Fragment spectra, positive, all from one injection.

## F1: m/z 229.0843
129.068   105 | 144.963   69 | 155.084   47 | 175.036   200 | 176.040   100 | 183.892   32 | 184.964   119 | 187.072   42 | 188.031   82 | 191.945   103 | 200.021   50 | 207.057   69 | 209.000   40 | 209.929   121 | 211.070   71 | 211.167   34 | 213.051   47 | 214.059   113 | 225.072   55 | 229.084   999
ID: Composition C14H13O3+; not identified further. This scan alone may not settle the call. Eluted at 524 s.

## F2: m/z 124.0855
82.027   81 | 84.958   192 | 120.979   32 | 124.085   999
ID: Likely inorganic or metal-containing ion. This scan alone may not settle the call. Confidence 0.75. Eluted at 539 s.

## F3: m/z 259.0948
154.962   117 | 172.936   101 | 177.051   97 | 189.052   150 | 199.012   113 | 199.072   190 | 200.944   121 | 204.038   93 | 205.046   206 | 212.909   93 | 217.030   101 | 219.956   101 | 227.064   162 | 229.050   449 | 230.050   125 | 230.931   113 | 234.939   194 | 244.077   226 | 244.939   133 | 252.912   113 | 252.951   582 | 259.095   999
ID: Composition C15H15O4+; not identified further. This scan alone may not settle the call. Some main peaks are unassigned, so the spectrum may be mixed. Eluted at 544 s.

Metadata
Source: Citrus sinensis
Mass spectrometer: maXis 4G
Preparation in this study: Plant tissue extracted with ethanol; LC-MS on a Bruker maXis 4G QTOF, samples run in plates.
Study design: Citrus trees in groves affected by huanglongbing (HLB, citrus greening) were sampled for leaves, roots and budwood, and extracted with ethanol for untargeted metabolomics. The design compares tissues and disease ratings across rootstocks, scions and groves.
Hlb disease rating: 4
Strain: Temple
Material: Roots
Genotype: rootstock: Cleopatra Mandarin
Title: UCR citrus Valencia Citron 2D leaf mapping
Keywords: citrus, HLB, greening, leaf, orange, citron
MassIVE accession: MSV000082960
